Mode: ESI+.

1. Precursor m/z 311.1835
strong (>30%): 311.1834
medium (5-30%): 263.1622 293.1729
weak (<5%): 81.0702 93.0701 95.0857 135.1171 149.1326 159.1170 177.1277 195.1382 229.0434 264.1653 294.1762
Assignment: Likely formula C15H28O5 ([M+Na]+, ion C15H28NaO5+). (p = 0.72). Elutes at 2.4 min.
Peak formulas, by exact mass: 81.0702 = C6H9+; 93.0701 = C7H9+; 95.0857 = C7H11+; 135.1171 = C10H15+; 149.1326 = C11H17+; 159.1170 = C12H15+; 177.1277 = C12H17O+; 195.1382 = C12H19O2+; 263.1622 = C14H24NaO3+ loss of CH4O2; 293.1729 = C15H26NaO4+ loss of H2O; 311.1834 = precursor

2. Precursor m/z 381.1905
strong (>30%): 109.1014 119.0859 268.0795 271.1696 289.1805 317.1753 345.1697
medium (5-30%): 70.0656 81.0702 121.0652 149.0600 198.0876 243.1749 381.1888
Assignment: Losses from the precursor: 2 H2O to 345.1697, CH2O2 + H2O to 317.1753. Fragments with one fitting formula: 121.0652 C8H9O+, 119.0859 C9H11+, 109.1014 C8H13+, 81.0702 C6H9+, 70.0656 C4H8N+. No formula scored well. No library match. Elutes at 2.4 min.

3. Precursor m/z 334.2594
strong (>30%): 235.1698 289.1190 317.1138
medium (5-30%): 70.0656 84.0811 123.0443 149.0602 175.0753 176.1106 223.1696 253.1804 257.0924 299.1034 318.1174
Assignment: Ion formula probably C17H36NO5+. This spectrum alone may not be enough to confirm it. Some main peaks are unassigned, so the spectrum may be mixed. Elutes at 2.4 min.

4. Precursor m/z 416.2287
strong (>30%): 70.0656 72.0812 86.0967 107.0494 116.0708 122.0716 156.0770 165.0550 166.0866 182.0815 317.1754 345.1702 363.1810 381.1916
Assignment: Ion formula probably C20H34NO8+. (p = 0.81). Elutes at 2.4 min.
Peak formulas, by exact mass: 107.0494 = C7H7O+; 165.0550 = C9H9O3+; 166.0866 = C9H12NO2+; 182.0815 = C9H12NO3+; 317.1754 = C19H25O4+ loss of CH9NO4; 345.1702 = C20H25O5+ loss of H9NO3; 363.1810 = C20H27O6+ loss of 2 H2O + NH3; 381.1916 = C20H29O7+ loss of H2O + NH3

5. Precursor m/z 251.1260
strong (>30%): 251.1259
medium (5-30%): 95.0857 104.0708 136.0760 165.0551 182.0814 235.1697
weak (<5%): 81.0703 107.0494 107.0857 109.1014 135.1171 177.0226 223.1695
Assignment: Likely formula C12H20O4 ([M+Na]+, ion C12H20NaO4+). Elutes at 2.4 min.

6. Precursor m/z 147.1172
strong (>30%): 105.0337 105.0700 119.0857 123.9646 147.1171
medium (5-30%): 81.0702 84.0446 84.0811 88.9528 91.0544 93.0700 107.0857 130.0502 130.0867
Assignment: Losses from the precursor: C2H4 to 119.0857, C3H6 to 105.0700, C4H8 to 91.0544. Fragments with one fitting formula: 119.0857 C9H11+, 107.0857 C8H11+, 105.0700 C8H9+, 93.0700 C7H9+, 91.0544 C7H7+, 81.0702 C6H9+. No formula scored well. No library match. Elutes at 2.4 min.

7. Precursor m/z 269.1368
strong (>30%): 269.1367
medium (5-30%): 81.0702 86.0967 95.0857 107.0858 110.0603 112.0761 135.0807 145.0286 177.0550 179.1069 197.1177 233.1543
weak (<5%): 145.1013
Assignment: Fragments with one fitting formula: 145.1013 C11H13+, 135.0807 C9H11O+, 112.0761 C6H10NO+, 110.0603 C6H8NO+, 107.0858 C8H11+, 95.0857 C7H11+, 86.0967 C5H12N+, 81.0702 C6H9+. No formula scored well. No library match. Elutes at 2.4 min.

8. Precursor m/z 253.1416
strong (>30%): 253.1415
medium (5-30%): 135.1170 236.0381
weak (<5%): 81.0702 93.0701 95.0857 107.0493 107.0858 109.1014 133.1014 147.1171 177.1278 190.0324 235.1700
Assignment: Ion formula probably C12H22NaO4+. (p = 0.76). Elutes at 2.4 min.
Peak formulas, by exact mass: 81.0702 = C6H9+; 93.0701 = C7H9+; 95.0857 = C7H11+; 107.0493 = C7H7O+; 107.0858 = C8H11+; 109.1014 = C8H13+; 133.1014 = C10H13+; 135.1170 = C10H15+; 147.1171 = C11H15+; 177.1278 = C12H17O+ loss of H5NaO3; 253.1415 = precursor
Ranked candidates for C12H22O4 [M+Na]+: 0.11 Dodecanedioic acid, O=C(O)CCCCCCCCCCC(=O)O; 0.89 none of these

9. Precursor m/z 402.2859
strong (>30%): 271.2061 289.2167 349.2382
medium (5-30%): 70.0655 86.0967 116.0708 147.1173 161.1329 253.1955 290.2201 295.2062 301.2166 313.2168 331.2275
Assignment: Formula candidates: C21H40NO6+ (86% of fragment height). If C21H40NO6+: assigned ions: 349.2382 C21H33O4+, 331.2275 C21H31O3+, 313.2168 C21H29O2+, 301.2166 C20H29O2+, 289.2167 C19H29O2+, 271.2061 C19H27O+, 253.1955 C19H25+, 161.1329 C12H17+, 147.1173 C11H15+. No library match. Elutes at 2.5 min.

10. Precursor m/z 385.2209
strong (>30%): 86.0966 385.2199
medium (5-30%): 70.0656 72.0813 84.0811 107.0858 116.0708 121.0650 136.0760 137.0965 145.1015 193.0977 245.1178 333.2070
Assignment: Fragments with one fitting formula: 145.1015 C11H13+, 137.0965 C9H13O+, 136.0760 C8H10NO+, 121.0650 C8H9O+, 116.0708 C5H10NO2+, 107.0858 C8H11+, 86.0966 C5H12N+, 84.0811 C5H10N+, 72.0813 C4H10N+, 70.0656 C4H8N+. No formula scored well. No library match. Elutes at 2.5 min.

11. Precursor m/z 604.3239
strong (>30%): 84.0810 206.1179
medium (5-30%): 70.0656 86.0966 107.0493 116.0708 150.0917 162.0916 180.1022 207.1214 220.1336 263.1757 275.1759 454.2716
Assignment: Fragments with one fitting formula: 150.0917 C9H12NO+, 116.0708 C5H10NO2+, 107.0493 C7H7O+, 86.0966 C5H12N+, 84.0810 C5H10N+, 70.0656 C4H8N+. Formula candidates: C31H46N3O9+ (100% of fragment height). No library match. Elutes at 2.5 min.

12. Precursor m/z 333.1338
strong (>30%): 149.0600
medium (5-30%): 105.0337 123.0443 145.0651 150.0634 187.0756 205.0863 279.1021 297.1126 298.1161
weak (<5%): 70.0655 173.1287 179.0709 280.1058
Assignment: Ion formula probably C18H21O6+. (p = 0.82). Elutes at 2.5 min.
Peak formulas, by exact mass: 105.0337 = C7H5O+; 123.0443 = C7H7O2+; 145.0651 = C10H9O+; 149.0600 = C9H9O2+; 187.0756 = C12H11O2+; 205.0863 = C12H13O3+; 279.1021 = C18H15O3+ loss of 3 H2O; 297.1126 = C18H17O4+ loss of 2 H2O

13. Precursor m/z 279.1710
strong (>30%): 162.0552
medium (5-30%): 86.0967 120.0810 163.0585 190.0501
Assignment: [M+H]+ of C15H22N2O3; a weak lead is H-Leu-Phe-OH, CC(C)CC(N)C(=O)NC(Cc1ccccc1)C(=O)O or something close to it. Likely class: Carboxylic acids and derivatives. (p = 0.59). Elutes at 2.5 min.
Peak formulas, by exact mass: 86.0967 = C5H12N+; 120.0810 = C8H10N+; 162.0552 = C9H8NO2+
Ranked candidates for C15H22N2O3 [M+H]+: 0.18 H-Leu-Phe-OH, CC(C)CC(N)C(=O)NC(Cc1ccccc1)C(=O)O; 0.82 none of these

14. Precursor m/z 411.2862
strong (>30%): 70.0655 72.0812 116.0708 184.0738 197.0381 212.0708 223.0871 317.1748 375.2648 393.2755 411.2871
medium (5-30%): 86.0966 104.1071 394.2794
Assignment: Losses from the precursor: H2O to 393.2755, 2 H2O to 375.2648. Fragments with one fitting formula: 116.0708 C5H10NO2+, 104.1071 C5H14NO+, 86.0966 C5H12N+, 72.0812 C4H10N+, 70.0655 C4H8N+. No formula scored well. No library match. Elutes at 2.5 min.

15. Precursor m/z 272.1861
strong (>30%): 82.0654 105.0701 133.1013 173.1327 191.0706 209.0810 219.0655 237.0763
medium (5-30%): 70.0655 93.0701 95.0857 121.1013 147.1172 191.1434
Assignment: Ion formula probably C14H26NO4+. (p = 0.70). Elutes at 2.5 min.
Peak formulas, by exact mass: 93.0701 = C7H9+; 95.0857 = C7H11+; 105.0701 = C8H9+; 133.1013 = C10H13+; 147.1172 = C11H15+; 173.1327 = C13H17+ loss of CH9NO4; 191.1434 = C13H19O+ loss of CH7NO3

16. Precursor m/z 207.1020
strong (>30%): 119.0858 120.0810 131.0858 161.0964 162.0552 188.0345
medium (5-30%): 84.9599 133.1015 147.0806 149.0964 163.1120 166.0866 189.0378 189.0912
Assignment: Losses from the precursor: H2O to 189.0912, CO2 to 163.1120, CH2O2 to 161.0964, C2H2O3 to 133.1015. Fragments with one fitting formula: 166.0866 C9H12NO2+, 163.1120 C11H15O+, 149.0964 C10H13O+, 133.1015 C10H13+, 131.0858 C10H11+, 119.0858 C9H11+. No formula scored well. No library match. Elutes at 2.5 min.

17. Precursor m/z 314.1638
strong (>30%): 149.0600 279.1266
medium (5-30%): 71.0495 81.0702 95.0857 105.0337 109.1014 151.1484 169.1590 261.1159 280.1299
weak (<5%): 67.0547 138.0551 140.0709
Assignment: Losses from the precursor: H2O + NH3 to 279.1266. Fragments with one fitting formula: 169.1590 C11H21O+, 151.1484 C11H19+, 109.1014 C8H13+, 95.0857 C7H11+, 81.0702 C6H9+, 71.0495 C4H7O+. Formula candidates: C12H28NO6S+ (85% of fragment height). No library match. Elutes at 2.5 min.

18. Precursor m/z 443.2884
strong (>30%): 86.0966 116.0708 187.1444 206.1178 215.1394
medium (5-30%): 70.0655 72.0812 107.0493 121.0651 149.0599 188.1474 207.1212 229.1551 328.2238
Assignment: Likely formula C21H38N4O6 ([M+H]+, ion C21H39N4O6+). (p = 0.79). Elutes at 2.6 min.
Peak formulas, by exact mass: 70.0655 = C4H8N+; 72.0812 = C4H10N+; 86.0966 = C5H12N+; 107.0493 = C7H7O+; 116.0708 = C5H10NO2+; 121.0651 = C8H9O+; 149.0599 = C9H9O2+; 187.1444 = C9H19N2O2+; 206.1178 = C12H16NO2+; 215.1394 = C10H19N2O3+; 229.1551 = C11H21N2O3+; 328.2238 = C16H30N3O4+

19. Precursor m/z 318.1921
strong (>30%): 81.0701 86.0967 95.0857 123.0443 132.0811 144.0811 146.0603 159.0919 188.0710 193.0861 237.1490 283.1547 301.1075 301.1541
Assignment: Losses from the precursor: H2O + NH3 to 283.1547. Fragments with one fitting formula: 159.0919 C10H11N2+, 95.0857 C7H11+, 86.0967 C5H12N+, 81.0701 C6H9+. No formula scored well. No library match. Elutes at 2.6 min.

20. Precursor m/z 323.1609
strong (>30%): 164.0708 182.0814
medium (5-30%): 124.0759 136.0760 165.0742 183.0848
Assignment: Ion formula probably C16H23N2O5+. (p = 0.51). Elutes at 2.6 min.
Peak formulas, by exact mass: 124.0759 = C7H10NO+; 136.0760 = C8H10NO+; 164.0708 = C9H10NO2+; 182.0814 = C9H12NO3+

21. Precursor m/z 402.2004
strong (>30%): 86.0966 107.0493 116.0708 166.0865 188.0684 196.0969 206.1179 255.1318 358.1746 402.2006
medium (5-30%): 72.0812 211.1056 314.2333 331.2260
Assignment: [M+Na]+ of C19H29N3O5; a weak lead is Ile-Thr-Phe, CCC(C)C(N)C(=O)NC(C(=O)NC(Cc1ccccc1)C(=O)O)C(C)O or something close to it. (p = 0.51). Elutes at 2.6 min.
Peak formulas, by exact mass: 72.0812 = C4H10N+; 86.0966 = C5H12N+; 107.0493 = C7H7O+; 116.0708 = C5H10NO2+; 166.0865 = C9H12NO2+; 188.0684 = C9H11NNaO2+; 196.0969 = C10H14NO3+; 206.1179 = C12H16NO2+; 211.1056 = C8H16N2NaO3+; 255.1318 = C10H20N2NaO4+; 358.1746 = C17H25N3NaO4+ loss of C2H4O; 402.2006 = precursor

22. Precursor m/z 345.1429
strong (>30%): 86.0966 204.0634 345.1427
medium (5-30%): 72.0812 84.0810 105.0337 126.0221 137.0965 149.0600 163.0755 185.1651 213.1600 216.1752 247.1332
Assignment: Ion formula probably C16H22N2NaO5+. This ion alone may not settle the call. (p = 0.90). Elutes at 2.6 min.
Peak formulas, by exact mass: 72.0812 = C4H10N+; 84.0810 = C5H10N+; 86.0966 = C5H12N+; 105.0337 = C7H5O+; 137.0965 = C9H13O+; 149.0600 = C9H9O2+; 163.0755 = C10H11O2+; 204.0634 = C9H11NNaO3+; 247.1332 = C15H19O3+ loss of CH3N2NaO2; 345.1427 = precursor

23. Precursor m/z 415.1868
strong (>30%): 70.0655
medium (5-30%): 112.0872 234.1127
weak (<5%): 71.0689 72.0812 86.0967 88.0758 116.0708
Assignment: Likely formula C22H26N2O6 ([M+H]+, ion C22H27N2O6+). Likely class: Cinnamic acids and derivatives. A better scan would help confirm this. (p = 0.84). Elutes at 2.6 min.
Peak formulas, by exact mass: 70.0655 = C4H8N+; 72.0812 = C4H10N+; 234.1127 = C13H16NO3+
Ranked candidates for C22H26N2O6 [M+H]+: 0.18 O=C(C=Cc1ccc(O)c(O)c1)NCCCCNC(=O)CCc1ccc(O)c(O)c1 (in silico); 0.82 none of these

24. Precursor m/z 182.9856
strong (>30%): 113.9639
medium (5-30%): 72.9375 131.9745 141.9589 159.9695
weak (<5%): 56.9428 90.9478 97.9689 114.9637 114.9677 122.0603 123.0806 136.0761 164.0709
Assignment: Reads as inorganic or metal-containing ion. (p = 0.80). Elutes at 2.6 min.

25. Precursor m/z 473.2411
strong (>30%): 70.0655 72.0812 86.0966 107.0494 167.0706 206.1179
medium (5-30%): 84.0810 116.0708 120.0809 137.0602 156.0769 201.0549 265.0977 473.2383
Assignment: Likely formula C24H32N4O6 ([M+H]+, ion C24H33N4O6+). A better scan would help confirm this. (p = 0.80). Elutes at 2.6 min.
Peak formulas, by exact mass: 70.0655 = C4H8N+; 72.0812 = C4H10N+; 84.0810 = C5H10N+; 86.0966 = C5H12N+; 107.0494 = C7H7O+; 116.0708 = C5H10NO2+; 120.0809 = C8H10N+; 137.0602 = C8H9O2+; 156.0769 = C6H10N3O2+; 167.0706 = C9H11O3+; 201.0549 = C12H9O3+; 206.1179 = C12H16NO2+; 265.0977 = C16H13N2O2+; 473.2383 = precursor

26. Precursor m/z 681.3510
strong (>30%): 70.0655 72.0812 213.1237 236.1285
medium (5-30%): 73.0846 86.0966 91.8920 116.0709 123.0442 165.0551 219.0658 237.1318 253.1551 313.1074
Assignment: Fragments with one fitting formula: 123.0442 C7H7O2+, 116.0709 C5H10NO2+, 86.0966 C5H12N+, 72.0812 C4H10N+, 70.0655 C4H8N+. No formula scored well. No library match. Elutes at 2.6 min.

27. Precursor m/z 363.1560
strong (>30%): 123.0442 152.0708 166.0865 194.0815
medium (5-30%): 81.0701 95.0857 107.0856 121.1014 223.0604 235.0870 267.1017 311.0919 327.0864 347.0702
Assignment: Formula candidates: C18H23N2O6+ (81% of fragment height). Top candidate: [M+H]+ of C18H22N2O6. If C18H23N2O6+: peaks explained: 267.1017 C17H15O3+, 235.0870 C15H11N2O+, 223.0604 C11H11O5+, 194.0815 C10H12NO3+, 166.0865 C9H12NO2+, 152.0708 C8H10NO2+, 123.0442 C7H7O2+, 107.0856 C8H11+, 95.0857 C7H11+, 81.0701 C6H9+. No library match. Elutes at 2.6 min.

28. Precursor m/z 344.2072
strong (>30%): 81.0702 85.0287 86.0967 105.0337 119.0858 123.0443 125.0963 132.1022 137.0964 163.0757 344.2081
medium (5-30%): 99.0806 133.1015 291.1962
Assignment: Tentatively the lipid CAR 10:2;O2 (C17H29NO6, [M+H]+). A better scan would help confirm this. (p = 0.66). Elutes at 2.6 min.
Peak formulas, by exact mass: 81.0702 = C6H9+; 85.0287 = C4H5O2+; 86.0967 = C5H12N+; 99.0806 = C6H11O+; 105.0337 = C7H5O+; 119.0858 = C9H11+; 123.0443 = C7H7O2+; 125.0963 = C8H13O+; 132.1022 = C6H14NO2+; 133.1015 = C10H13+; 137.0964 = C9H13O+; 163.0757 = C10H11O2+; 344.2081 = precursor

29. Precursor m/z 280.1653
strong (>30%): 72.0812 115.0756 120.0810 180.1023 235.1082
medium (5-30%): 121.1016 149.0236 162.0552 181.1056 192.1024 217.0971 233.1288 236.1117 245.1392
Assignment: Losses from the precursor: C2H7N to 235.1082. Fragments with one fitting formula: 120.0810 C8H10N+, 115.0756 C6H11O2+, 72.0812 C4H10N+. Formula candidates: C14H22N3O3+ (81% of fragment height). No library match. Elutes at 2.6 min.

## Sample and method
Source: Mus musculus
Mass spectrometer: Q Exactive
Study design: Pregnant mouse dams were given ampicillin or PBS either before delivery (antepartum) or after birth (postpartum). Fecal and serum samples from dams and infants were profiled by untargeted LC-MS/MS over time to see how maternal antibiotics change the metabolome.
Material: feces
Method: C18 positive mode DDA Q Exactive
Dataset: Maternal Infant Mouse Antibiotics
Repository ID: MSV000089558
